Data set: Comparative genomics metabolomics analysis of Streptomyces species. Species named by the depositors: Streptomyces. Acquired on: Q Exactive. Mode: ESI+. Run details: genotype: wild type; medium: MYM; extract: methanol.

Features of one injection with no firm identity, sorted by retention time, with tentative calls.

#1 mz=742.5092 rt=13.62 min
strong (>30%): 107.0858 [C8H11+] 123.0805 [C8H11O+] 125.0961 [C8H13O+] 149.0960 [C10H13O+] 167.1065 [C10H15O2+] 657.4356 [C39H61O8+] 675.4457 [C39H63O9+]
medium (5-30%): 81.0704 [C6H9+] 93.0703 [C7H9+] 95.0859 [C7H11+] 105.0702 [C8H9+] 109.0650 [C7H9O+] 109.1014 [C8H13+] 111.0807 [C7H11O+] 119.0857 [C9H11+] 121.1013 [C9H13+] 133.1011 [C10H13+] 135.0804 [C9H11O+] 135.1167 [C10H15+] 137.0960 [C9H13O+] 159.1166 [C12H15+] 177.1273 [C12H17O+] 207.1378 [C13H19O2+] 247.1689 [C16H23O2+] 265.1794 349.2372 [C21H33O4+] 449.2893 [C26H41O6+] 639.4253 [C39H59O7+]
Interpretation: [M+NH4]+ of C40H68O11; best candidate, uncertain: Nigericin, COC1CC(CC2CCC(C)C(C(C)C(=O)O)O2)OC2(OC(C)(C3CCC(C)(C4OC(C5OC(O)(CO)C(C)CC5C)CC4C)O3)CC2C)C1C. Confidence 0.52.
Chance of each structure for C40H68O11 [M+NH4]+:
- 0.52 Nigericin, COC1CC(CC2CCC(C)C(C(C)C(=O)O)O2)OC2(OC(C)(C3CCC(C)(C4OC(C5OC(O)(CO)C(C)CC5C)CC4C)O3)CC2C)C1C
- 0.12 Abierixin, COC1CC(CC(O)CCC(C)C=C(C)C(=O)O)OC2(OC(C)(C3CCC(C)(C4OC(C5OC(O)(CO)C(C)CC5C)CC4C)O3)CC2C)C1C
- 0.04 CC1CC(C)C(O)(CO)OC1C1CC(C)C(C2(C)CCC(C3(C)CC(C)C4(OC(CC5CCC(C)C(C(C)C(=O)O)O5)CC(CO)C4C)O3)O2)O1
- 0.32 something else

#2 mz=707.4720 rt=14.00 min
strong (>30%): 107.0859 [C8H11+] 123.0807 [C8H11O+] 125.0963 [C8H13O+] 149.0961 [C10H13O+] 153.0910 [C9H13O2+] 167.1066 [C10H15O2+] 185.1173 [C10H17O3+]
medium (5-30%): 79.0548 [C6H7+] 81.0705 [C6H9+] 91.0547 [C7H7+] 93.0704 [C7H9+] 95.0860 [C7H11+] 105.0702 [C8H9+] 109.0651 [C7H9O+] 109.1015 [C8H13+] 111.0807 [C7H11O+] 119.0857 [C9H11+] 121.1014 [C9H13+] 133.1013 [C10H13+] 135.0805 [C9H11O+] 137.0962 [C9H13O+] 139.1116 [C9H15O+] 159.1169 [C12H15+] 177.1273 [C12H17O+] 229.1421 237.1483 [C14H21O3+] 247.1691 [C16H23O2+] 265.1797 [C16H25O3+]
Interpretation: The ion is C40H67O10+. Confidence 0.93.
Chance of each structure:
- 0.30 Nigericin, COC1CC(CC2CCC(C)C(C(C)C(=O)O)O2)OC2(OC(C)(C3CCC(C)(C4OC(C5OC(O)(CO)C(C)CC5C)CC4C)O3)CC2C)C1C as [M+H-H2O]+
- 0.14 COC1CC(CC2CCC(C)C(C(C)C(=O)O)O2)OC2(OC(C)(C3CCC(C)(C4OC(C5OC(C=O)C(C)CC5C)CC4C)O3)CC2C)C1C as [M+H]+
- 0.05 Abierixin, COC1CC(CC(O)CCC(C)C=C(C)C(=O)O)OC2(OC(C)(C3CCC(C)(C4OC(C5OC(O)(CO)C(C)CC5C)CC4C)O3)CC2C)C1C as [M+H-H2O]+
- 0.51 something else

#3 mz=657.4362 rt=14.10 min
strong (>30%): 107.0859 [C8H11+] 109.1014 [C8H13+] 123.0806 [C8H11O+] 125.0962 [C8H13O+] 149.0962 [C10H13O+] 153.0910 [C9H13O2+]
medium (5-30%): 81.0704 [C6H9+] 83.0860 [C6H11+] 93.0704 [C7H9+] 95.0860 [C7H11+] 105.0704 [C8H9+] 108.0892 109.0653 [C7H9O+] 111.0806 [C7H11O+] 119.0857 [C9H11+] 121.1015 [C9H13+] 124.0842 126.0999 133.1014 [C10H13+] 135.0805 [C9H11O+] 135.1173 [C10H15+] 137.0963 [C9H13O+] 147.1168 [C11H15+] 150.0996 154.0946 159.1170 [C12H15+] 167.1065 [C10H15O2+] 640.4311
Interpretation: Tentatively C=CC=CCCC1OC2CCC3(C)OC4C(O)CC5(C)OC(CCC=C(C)C(C)=CC=O)C(C)CC5OC4CC3OC2CCC1(C)O or a related isomer (C39H60O8, [M+H]+). Confidence 0.51.
Chance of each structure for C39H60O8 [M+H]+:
- 0.17 C=CC=CCCC1OC2CCC3(C)OC4C(O)CC5(C)OC(CCC=C(C)C(C)=CC=O)C(C)CC5OC4CC3OC2CCC1(C)O
- 0.10 C=CC=CCCC1CC(C)(O)CC2OC3CC4OC5CC(C)C(CCC=C(C)C(C)=CC=O)OC5(C)CC(O)C4OC3(C)CCC2O1
- 0.73 something else

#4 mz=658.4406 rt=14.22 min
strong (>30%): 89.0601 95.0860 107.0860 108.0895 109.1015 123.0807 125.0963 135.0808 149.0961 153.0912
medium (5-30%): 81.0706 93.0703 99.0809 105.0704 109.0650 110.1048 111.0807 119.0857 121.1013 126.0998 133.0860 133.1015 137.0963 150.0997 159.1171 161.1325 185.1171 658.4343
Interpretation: Low-mass fragments fit 161.1325 C12H17+, 159.1171 C12H15+, 149.0961 C10H13O+, 137.0963 C9H13O+, 135.0808 C9H11O+, 133.1015 C10H13+, 133.0860 C6H13O3+, 125.0963 C8H13O+, 123.0807 C8H11O+, 121.1013 C9H13+, 119.0857 C9H11+, 111.0807 C7H11O+, 109.1015 C8H13+, 109.0650 C7H9O+, 107.0860 C8H11+, 105.0704 C8H9+, 99.0809 C6H11O+, 95.0860 C7H11+, 93.0703 C7H9+, 89.0601 C4H9O2+.

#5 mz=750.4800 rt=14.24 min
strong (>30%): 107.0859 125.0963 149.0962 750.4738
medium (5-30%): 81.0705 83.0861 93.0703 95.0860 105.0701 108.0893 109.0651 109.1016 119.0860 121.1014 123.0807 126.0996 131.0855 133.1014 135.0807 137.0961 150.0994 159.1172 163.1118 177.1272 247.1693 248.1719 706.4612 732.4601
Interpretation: Low-mass fragments fit 163.1118 C11H15O+, 159.1172 C12H15+, 149.0962 C10H13O+, 137.0961 C9H13O+, 135.0807 C9H11O+, 133.1014 C10H13+, 131.0855 C10H11+, 125.0963 C8H13O+, 123.0807 C8H11O+, 121.1014 C9H13+, 119.0860 C9H11+, 109.1016 C8H13+, 109.0651 C7H9O+, 107.0859 C8H11+, 105.0701 C8H9+, 95.0860 C7H11+, 93.0703 C7H9+, 83.0861 C6H11+, 81.0705 C6H9+. Tentative formulas, best first: C41H68NO11+ (score 0.24, explains 82%).

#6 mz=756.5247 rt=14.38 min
strong (>30%): 107.0859 [C8H11+] 123.0806 [C8H11O+] 125.0963 [C8H13O+] 149.0961 [C10H13O+] 167.1067 [C10H15O2+] 671.4515 [C40H63O8+] 689.4620 [C40H65O9+]
medium (5-30%): 81.0705 [C6H9+] 93.0704 [C7H9+] 95.0860 [C7H11+] 105.0703 [C8H9+] 109.0651 [C7H9O+] 109.1015 [C8H13+] 119.0857 [C9H11+] 121.1014 [C9H13+] 133.1012 [C10H13+] 135.0806 [C9H11O+] 137.0961 [C9H13O+] 153.0910 [C9H13O2+] 159.1168 [C12H15+] 163.1116 [C11H15O+] 177.1274 [C12H17O+] 185.1175 [C10H17O3+] 207.1379 [C13H19O2+] 247.1692 [C16H23O2+] 265.1797 [C16H25O3+] 461.3264 [C28H45O5+] 653.4419 [C40H61O7+]
Interpretation: Ion C41H74NO11+, likely [M+NH4]+ of C41H70O11; structure open. Confidence 0.98.
Chance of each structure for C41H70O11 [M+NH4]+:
- 0.08 COC1CC(CC2CCC(C)C(C(C)C(=O)O)O2)OC2(OC(C)(C3CCC(C)(C4OC(C5OC(CO)(OC)C(C)CC5C)CC4C)O3)CC2C)C1C
- 0.04 COCC1(O)OC(C2CC(C)C(C3(C)CCC(C4(C)CC(C)C5(OC(CC6CCC(C)C(C(C)C(=O)O)O6)CC(OC)C5C)O4)O3)O2)C(C)CC1C
- 0.04 COC(=O)C(C)C1OC(CC2CC(OC)C(C)C3(O2)OC(C)(C2CCC(C)(C4OC(C5OC(O)(CO)C(C)CC5C)CC4C)O2)CC3C)CCC1C (in silico)
- 0.04 COC1CC(CC(O)CCC(C)C=C(C)C(=O)O)OC2(OC(C)(C3CCC(C)(C4OC(C5OC(OC)(OC)C(C)CC5C)CC4C)O3)CC2C)C1C
- 0.80 something else

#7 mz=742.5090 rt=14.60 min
strong (>30%): 107.0858 [C8H11+] 123.0806 [C8H11O+] 125.0962 [C8H13O+] 149.0961 [C10H13O+] 153.0910 [C9H13O2+] 167.1066 [C10H15O2+] 185.1173 [C10H17O3+]
medium (5-30%): 81.0705 [C6H9+] 93.0703 [C7H9+] 95.0860 [C7H11+] 109.0650 [C7H9O+] 109.1015 [C8H13+] 111.0808 [C7H11O+] 121.1014 [C9H13+] 133.1013 [C10H13+] 135.0804 [C9H11O+] 137.0961 [C9H13O+] 139.0753 [C8H11O2+] 159.1168 [C12H15+] 163.1117 [C11H15O+] 171.1019 [C9H15O3+] 247.1691 [C16H23O2+] 265.1791 435.3103 [C26H43O5+] 461.3256 [C28H45O5+] 639.4240 657.4361 [C39H61O8+] 675.4465 [C39H63O9+]
Interpretation: [M+NH4]+ of C40H68O11; best candidate, uncertain: Nigericin, COC1CC(CC2CCC(C)C(C(C)C(=O)O)O2)OC2(OC(C)(C3CCC(C)(C4OC(C5OC(O)(CO)C(C)CC5C)CC4C)O3)CC2C)C1C. Confidence 0.52.
Chance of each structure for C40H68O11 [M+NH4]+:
- 0.52 Nigericin, COC1CC(CC2CCC(C)C(C(C)C(=O)O)O2)OC2(OC(C)(C3CCC(C)(C4OC(C5OC(O)(CO)C(C)CC5C)CC4C)O3)CC2C)C1C
- 0.12 Abierixin, COC1CC(CC(O)CCC(C)C=C(C)C(=O)O)OC2(OC(C)(C3CCC(C)(C4OC(C5OC(O)(CO)C(C)CC5C)CC4C)O3)CC2C)C1C
- 0.04 CC1CC(C)C(O)(CO)OC1C1CC(C)C(C2(C)CCC(C3(C)CC(C)C4(OC(CC5CCC(C)C(C(C)C(=O)O)O5)CC(CO)C4C)O3)O2)O1
- 0.32 something else

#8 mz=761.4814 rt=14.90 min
strong (>30%): 701.4592 [C39H66NaO9+] 719.4698 [C39H68NaO10+] 745.4485
medium (5-30%): 107.0859 [C8H11+] 125.0962 [C8H13O+] 149.0962 [C10H13O+] 223.0944 [C10H16NaO4+] 224.0977 237.1098 [C11H18NaO4+] 517.3118 713.4261
weak (<5%): 95.0859 109.0651 [C7H9O+] 109.1017 [C8H13+] 121.1014 123.0809 [C8H11O+] 135.0805 177.1282 251.1253 [C12H20NaO4+] 267.1209 [C12H20NaO5+] 268.1245 473.2862 499.3023 518.3164 519.3221 669.4290 683.4516 687.4406
Interpretation: Ion C41H70NaO11+, likely [M+Na]+ of C41H70O11; structure open. This scan alone may not settle the call. Confidence 0.90.
Chance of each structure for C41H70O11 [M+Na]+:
- 0.08 COC1CC(CC2CCC(C)C(C(C)C(=O)O)O2)OC2(OC(C)(C3CCC(C)(C4OC(C5OC(CO)(OC)C(C)CC5C)CC4C)O3)CC2C)C1C
- 0.03 COC1CC(CC2CCC(C)C(C(C)C(=O)O)O2)OC2(OC(C)(C3CCC(C)(C4OC(C5OC(OC)(OC)C(C)CC5C)CC4C)O3)CC2C)C1C (in silico)
- 0.89 something else

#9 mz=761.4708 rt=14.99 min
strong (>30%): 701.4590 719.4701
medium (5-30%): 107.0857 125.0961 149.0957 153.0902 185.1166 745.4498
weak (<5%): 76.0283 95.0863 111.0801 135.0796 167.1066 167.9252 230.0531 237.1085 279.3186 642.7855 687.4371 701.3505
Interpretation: Low-mass fragments fit 125.0961 C8H13O+, 107.0857 C8H11+.

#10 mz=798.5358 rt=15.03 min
strong (>30%): 107.0859 [C8H11+] 125.0963 [C8H13O+] 149.0961 [C10H13O+] 153.0910 [C9H13O2+] 185.1173 [C10H17O3+]
medium (5-30%): 81.0705 [C6H9+] 93.0704 [C7H9+] 95.0860 [C7H11+] 109.0651 [C7H9O+] 109.1015 [C8H13+] 111.0807 [C7H11O+] 121.1014 [C9H13+] 123.0806 [C8H11O+] 133.1013 [C10H13+] 135.0805 [C9H11O+] 137.0961 [C9H13O+] 159.1168 [C12H15+] 167.1066 [C10H15O2+] 177.1275 [C12H17O+] 237.1485 [C14H21O3+] 247.1692 [C16H23O2+] 331.2265 [C21H31O3+] 463.3057 [C27H43O6+] 503.3370 [C30H47O6+] 653.4413 [C40H61O7+] 671.4520 [C40H63O8+] 713.4633 [C42H65O9+] 731.4727 [C42H67O10+]
Interpretation: Tentatively COC(=O)C(C)C1OC(CC2CC(OC)C(C)C3(O2)OC(C)(C2CCC(C)(C4OC(C5OC(O)(COC(C)=O)C(C)CC5C)CC4C)O2)CC3C)CCC1C or a related isomer (C43H72O12, [M+NH4]+). Confidence 0.52.
Chance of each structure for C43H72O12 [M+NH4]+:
- 0.27 COC(=O)C(C)C1OC(CC2CC(OC)C(C)C3(O2)OC(C)(C2CCC(C)(C4OC(C5OC(O)(COC(C)=O)C(C)CC5C)CC4C)O2)CC3C)CCC1C
- 0.03 COC1CC(CC2CCC(C)C(C(C)C(=O)O)O2)OC2(OC(C)(C3CCC(C)(C4OC(C5OC(COC(C)=O)(OC)C(C)CC5C)CC4C)O3)CC2C)C1C (in silico)
- 0.70 something else

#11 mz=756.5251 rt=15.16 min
strong (>30%): 107.0859 [C8H11+] 123.0806 [C8H11O+] 125.0963 [C8H13O+] 149.0961 [C10H13O+] 153.0910 [C9H13O2+] 167.1067 [C10H15O2+] 657.4361 [C39H61O8+]
medium (5-30%): 81.0704 [C6H9+] 93.0703 [C7H9+] 95.0860 [C7H11+] 109.0651 [C7H9O+] 109.1015 [C8H13+] 119.0857 [C9H11+] 121.1014 [C9H13+] 133.1012 [C10H13+] 135.0805 [C9H11O+] 137.0961 [C9H13O+] 141.0909 [C8H13O2+] 159.1167 [C12H15+] 171.1019 [C9H15O3+] 177.1273 [C12H17O+] 207.1379 [C13H19O2+] 247.1692 [C16H23O2+] 265.1796 [C16H25O3+] 449.2892 [C26H41O6+] 461.3260 [C28H45O5+] 639.4249 [C39H59O7+] 675.4464 [C39H63O9+]
Interpretation: Tentatively COCC1(O)OC(C2CC(C)C(C3(C)CCC(C4(C)CC(C)C5(OC(CC6CCC(C)C(C(C)C(=O)O)O6)CC(OC)C5C)O4)O3)O2)C(C)CC1C or a related isomer (C41H70O11, [M+NH4]+). Confidence 0.52.

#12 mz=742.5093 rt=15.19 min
strong (>30%): 107.0858 [C8H11+] 123.0805 [C8H11O+] 125.0961 [C8H13O+] 149.0960 [C10H13O+] 153.0909 [C9H13O2+] 167.1065 [C10H15O2+] 657.4354 [C39H61O8+]
medium (5-30%): 81.0704 [C6H9+] 93.0703 [C7H9+] 95.0859 [C7H11+] 109.0650 [C7H9O+] 109.1014 [C8H13+] 119.0856 [C9H11+] 121.1013 [C9H13+] 133.1012 [C10H13+] 135.0804 [C9H11O+] 137.0960 [C9H13O+] 159.1166 [C12H15+] 161.1323 [C12H17+] 171.1014 [C9H15O3+] 207.1377 [C13H19O2+] 247.1689 [C16H23O2+] 265.1794 [C16H25O3+] 449.2893 [C26H41O6+] 461.3257 [C28H45O5+] 639.4254 [C39H59O7+] 675.4458 [C39H63O9+] 742.5089 [C40H72NO11+ (precursor)]
Interpretation: [M+NH4]+ of C40H68O11; best candidate, uncertain: Nigericin, COC1CC(CC2CCC(C)C(C(C)C(=O)O)O2)OC2(OC(C)(C3CCC(C)(C4OC(C5OC(O)(CO)C(C)CC5C)CC4C)O3)CC2C)C1C. Confidence 0.53.
Chance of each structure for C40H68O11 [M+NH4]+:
- 0.53 Nigericin, COC1CC(CC2CCC(C)C(C(C)C(=O)O)O2)OC2(OC(C)(C3CCC(C)(C4OC(C5OC(O)(CO)C(C)CC5C)CC4C)O3)CC2C)C1C
- 0.12 Abierixin, COC1CC(CC(O)CCC(C)C=C(C)C(=O)O)OC2(OC(C)(C3CCC(C)(C4OC(C5OC(O)(CO)C(C)CC5C)CC4C)O3)CC2C)C1C
- 0.04 CC1CC(C)C(O)(CO)OC1C1CC(C)C(C2(C)CCC(C3(C)CC(C)C4(OC(CC5CCC(C)C(C(C)C(=O)O)O5)CC(CO)C4C)O3)O2)O1
- 0.31 something else

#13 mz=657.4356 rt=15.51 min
strong (>30%): 107.0859 [C8H11+] 109.1015 [C8H13+] 123.0806 [C8H11O+] 125.0962 [C8H13O+] 149.0961 [C10H13O+] 150.0994 153.0909 [C9H13O2+] 167.1066 [C10H15O2+]
medium (5-30%): 81.0704 [C6H9+] 93.0703 [C7H9+] 95.0859 [C7H11+] 97.0652 [C6H9O+] 105.0702 [C8H9+] 108.0891 109.0651 [C7H9O+] 111.0807 [C7H11O+] 119.0857 [C9H11+] 121.1013 [C9H13+] 124.0839 126.0996 133.1012 [C10H13+] 135.0805 [C9H11O+] 137.0961 [C9H13O+] 154.0943 159.1168 [C12H15+] 171.1016 [C9H15O3+] 265.1798 [C16H25O3+] 640.4283
Interpretation: Tentatively C=CC=CCCC1OC2CCC3(C)OC4C(O)CC5(C)OC(CCC=C(C)C(C)=CC=O)C(C)CC5OC4CC3OC2CCC1(C)O or a related isomer (C39H60O8, [M+H]+). Confidence 0.51.
Chance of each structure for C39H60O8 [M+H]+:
- 0.15 C=CC=CCCC1OC2CCC3(C)OC4C(O)CC5(C)OC(CCC=C(C)C(C)=CC=O)C(C)CC5OC4CC3OC2CCC1(C)O
- 0.10 C=CC=CCCC1CC(C)(O)CC2OC3CC4OC5CC(C)C(CCC=C(C)C(C)=CC=O)OC5(C)CC(O)C4OC3(C)CCC2O1
- 0.75 something else

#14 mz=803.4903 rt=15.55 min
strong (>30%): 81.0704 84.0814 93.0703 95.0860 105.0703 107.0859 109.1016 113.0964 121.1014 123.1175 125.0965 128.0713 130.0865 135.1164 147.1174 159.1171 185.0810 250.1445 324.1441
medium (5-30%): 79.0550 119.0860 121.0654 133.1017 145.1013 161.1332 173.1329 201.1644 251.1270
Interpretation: Low-mass fragments fit 173.1329 C13H17+, 161.1332 C12H17+, 159.1171 C12H15+, 147.1174 C11H15+, 145.1013 C11H13+, 133.1017 C10H13+, 130.0865 C6H12NO2+, 128.0713 C6H10NO2+, 125.0965 C8H13O+, 123.1175 C9H15+, 121.1014 C9H13+, 121.0654 C8H9O+, 119.0860 C9H11+, 113.0964 C7H13O+, 109.1016 C8H13+, 107.0859 C8H11+, 105.0703 C8H9+, 95.0860 C7H11+, 93.0703 C7H9+, 84.0814 C5H10N+, 81.0704 C6H9+.

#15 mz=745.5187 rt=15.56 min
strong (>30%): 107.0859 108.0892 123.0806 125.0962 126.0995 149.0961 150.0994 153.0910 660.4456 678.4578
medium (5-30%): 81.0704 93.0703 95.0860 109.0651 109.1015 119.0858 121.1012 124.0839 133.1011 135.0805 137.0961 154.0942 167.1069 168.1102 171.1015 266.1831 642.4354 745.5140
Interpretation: Low-mass fragments fit 171.1015 C9H15O3+, 149.0961 C10H13O+, 137.0961 C9H13O+, 135.0805 C9H11O+, 133.1011 C10H13+, 125.0962 C8H13O+, 123.0806 C8H11O+, 121.1012 C9H13+, 119.0858 C9H11+, 109.1015 C8H13+, 109.0651 C7H9O+, 107.0859 C8H11+, 95.0860 C7H11+, 93.0703 C7H9+, 81.0704 C6H9+.

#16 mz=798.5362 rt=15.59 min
strong (>30%): 107.0859 [C8H11+] 125.0962 [C8H13O+] 149.0960 [C10H13O+] 153.0909 [C9H13O2+] 185.1171 [C10H17O3+]
medium (5-30%): 81.0704 [C6H9+] 93.0703 [C7H9+] 95.0859 [C7H11+] 109.0651 [C7H9O+] 109.1015 [C8H13+] 121.1013 [C9H13+] 123.0805 [C8H11O+] 133.1012 [C10H13+] 135.0804 [C9H11O+] 159.1168 [C12H15+] 163.1115 [C11H15O+] 167.1066 [C10H15O2+] 177.1273 [C12H17O+] 207.1376 [C13H19O2+] 237.1482 [C14H21O3+] 247.1690 [C16H23O2+] 331.2263 [C21H31O3+] 503.3365 [C30H47O6+] 529.3516 653.4418 [C40H61O7+] 671.4517 [C40H63O8+] 713.4627 [C42H65O9+] 731.4716
Interpretation: Tentatively COC(=O)C(C)C1OC(CC2CC(OC)C(C)C3(O2)OC(C)(C2CCC(C)(C4OC(C5OC(O)(COC(C)=O)C(C)CC5C)CC4C)O2)CC3C)CCC1C or a related isomer (C43H72O12, [M+NH4]+). Confidence 0.52.
Chance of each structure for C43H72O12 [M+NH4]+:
- 0.27 COC(=O)C(C)C1OC(CC2CC(OC)C(C)C3(O2)OC(C)(C2CCC(C)(C4OC(C5OC(O)(COC(C)=O)C(C)CC5C)CC4C)O2)CC3C)CCC1C
- 0.03 COC1CC(CC2CCC(C)C(C(C)C(=O)O)O2)OC2(OC(C)(C3CCC(C)(C4OC(C5OC(COC(C)=O)(OC)C(C)CC5C)CC4C)O3)CC2C)C1C (in silico)
- 0.70 something else

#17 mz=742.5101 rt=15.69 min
strong (>30%): 107.0859 [C8H11+] 123.0806 [C8H11O+] 125.0963 [C8H13O+] 149.0961 [C10H13O+] 153.0910 [C9H13O2+] 167.1067 [C10H15O2+] 657.4361 [C39H61O8+]
medium (5-30%): 81.0705 [C6H9+] 93.0704 [C7H9+] 95.0860 [C7H11+] 109.0651 [C7H9O+] 109.1015 [C8H13+] 119.0858 [C9H11+] 121.1013 [C9H13+] 133.1013 [C10H13+] 135.0805 [C9H11O+] 137.0961 [C9H13O+] 159.1168 [C12H15+] 171.1017 [C9H15O3+] 177.1274 [C12H17O+] 207.1378 [C13H19O2+] 247.1692 [C16H23O2+] 265.1795 [C16H25O3+] 449.2890 461.3263 [C28H45O5+] 639.4255 [C39H59O7+] 675.4459 [C39H63O9+] 742.5095 [C40H72NO11+ (precursor)]
Interpretation: [M+NH4]+ of C40H68O11; best candidate, uncertain: Nigericin, COC1CC(CC2CCC(C)C(C(C)C(=O)O)O2)OC2(OC(C)(C3CCC(C)(C4OC(C5OC(O)(CO)C(C)CC5C)CC4C)O3)CC2C)C1C. Confidence 0.53.
Chance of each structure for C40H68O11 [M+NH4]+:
- 0.53 Nigericin, COC1CC(CC2CCC(C)C(C(C)C(=O)O)O2)OC2(OC(C)(C3CCC(C)(C4OC(C5OC(O)(CO)C(C)CC5C)CC4C)O3)CC2C)C1C
- 0.12 Abierixin, COC1CC(CC(O)CCC(C)C=C(C)C(=O)O)OC2(OC(C)(C3CCC(C)(C4OC(C5OC(O)(CO)C(C)CC5C)CC4C)O3)CC2C)C1C
- 0.04 CC1CC(C)C(O)(CO)OC1C1CC(C)C(C2(C)CCC(C3(C)CC(C)C4(OC(CC5CCC(C)C(C(C)C(=O)O)O5)CC(CO)C4C)O3)O2)O1
- 0.31 something else

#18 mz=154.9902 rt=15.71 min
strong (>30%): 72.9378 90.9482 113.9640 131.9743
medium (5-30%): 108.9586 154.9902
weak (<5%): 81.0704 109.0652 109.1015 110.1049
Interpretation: Likely inorganic or metal-containing ion. Confidence 0.80.

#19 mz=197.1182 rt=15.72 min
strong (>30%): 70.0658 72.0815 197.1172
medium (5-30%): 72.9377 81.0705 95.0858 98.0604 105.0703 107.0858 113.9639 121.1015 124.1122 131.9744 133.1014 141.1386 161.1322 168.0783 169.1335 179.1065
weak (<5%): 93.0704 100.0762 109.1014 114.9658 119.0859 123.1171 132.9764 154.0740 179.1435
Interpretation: Precursor loses CH2O2 + H2O to 133.1014. Low-mass fragments fit 133.1014 C10H13+, 123.1171 C9H15+, 121.1015 C9H13+, 119.0859 C9H11+, 109.1014 C8H13+, 107.0858 C8H11+, 105.0703 C8H9+, 95.0858 C7H11+, 93.0704 C7H9+, 81.0705 C6H9+, 72.0815 C4H10N+.
